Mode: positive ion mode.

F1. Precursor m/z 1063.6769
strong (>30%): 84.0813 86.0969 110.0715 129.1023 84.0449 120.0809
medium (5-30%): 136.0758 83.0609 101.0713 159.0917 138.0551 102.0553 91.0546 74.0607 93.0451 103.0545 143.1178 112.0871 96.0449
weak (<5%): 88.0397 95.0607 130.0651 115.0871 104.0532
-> By mass alone: 159.0917 C10H11N2+, 120.0809 C8H10N+, 112.0871 C5H10N3+, 110.0715 C5H8N3+, 103.0545 C8H7+, 102.0553 C4H8NO2+, 101.0713 C4H9N2O+, 96.0449 C5H6NO+, 93.0451 C5H5N2+, 91.0546 C7H7+, 86.0969 C5H12N+, 84.0813 C5H10N+, 84.0449 C4H6NO+, 83.0609 C4H7N2+, 74.0607 C3H8NO+. Often a marker: 120.0809 (phenylalanine immonium), 110.0715 (histidine immonium), 84.0813 (lysine or pipecolate immonium); isomers are possible. Retention time: 6.0 min.

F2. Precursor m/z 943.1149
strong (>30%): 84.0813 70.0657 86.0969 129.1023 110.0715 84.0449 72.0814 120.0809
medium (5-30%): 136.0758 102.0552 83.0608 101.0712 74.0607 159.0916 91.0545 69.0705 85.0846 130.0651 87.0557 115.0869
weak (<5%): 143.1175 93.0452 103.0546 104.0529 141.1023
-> By mass alone: 159.0916 C10H11N2+, 130.0651 C9H8N+, 120.0809 C8H10N+, 115.0869 C5H11N2O+, 110.0715 C5H8N3+, 102.0552 C4H8NO2+, 101.0712 C4H9N2O+, 91.0545 C7H7+, 87.0557 C3H7N2O+, 86.0969 C5H12N+, 84.0813 C5H10N+, 84.0449 C4H6NO+, 83.0608 C4H7N2+, 74.0607 C3H8NO+, 72.0814 C4H10N+, 70.0657 C4H8N+, 69.0705 C5H9+. Often a marker: 120.0809 (phenylalanine immonium), 110.0715 (histidine immonium), 84.0813 (lysine or pipecolate immonium); isomers are possible. Retention time: 6.0 min.

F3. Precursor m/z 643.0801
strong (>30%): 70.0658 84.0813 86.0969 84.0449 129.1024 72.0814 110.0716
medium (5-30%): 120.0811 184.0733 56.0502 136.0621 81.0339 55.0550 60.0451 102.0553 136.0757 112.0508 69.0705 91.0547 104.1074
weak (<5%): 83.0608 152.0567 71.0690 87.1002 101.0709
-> By mass alone: 136.0621 C5H6N5+, 120.0811 C8H10N+, 112.0508 C4H6N3O+, 110.0716 C5H8N3+, 104.1074 C5H14NO+, 102.0553 C4H8NO2+, 91.0547 C7H7+, 86.0969 C5H12N+, 84.0813 C5H10N+, 84.0449 C4H6NO+, 81.0339 C5H5O+, 72.0814 C4H10N+, 70.0658 C4H8N+, 69.0705 C5H9+, 60.0451 C2H6NO+, 56.0502 C3H6N+, 55.0550 C4H7+. Often a marker: 120.0811 (phenylalanine immonium), 110.0716 (histidine immonium), 84.0813 (lysine or pipecolate immonium); isomers are possible. Retention time: 6.0 min.

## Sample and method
MS platform: Q Exactive
Run type: pooled QC
Method: C8 column, positive mode, Q Exactive
Data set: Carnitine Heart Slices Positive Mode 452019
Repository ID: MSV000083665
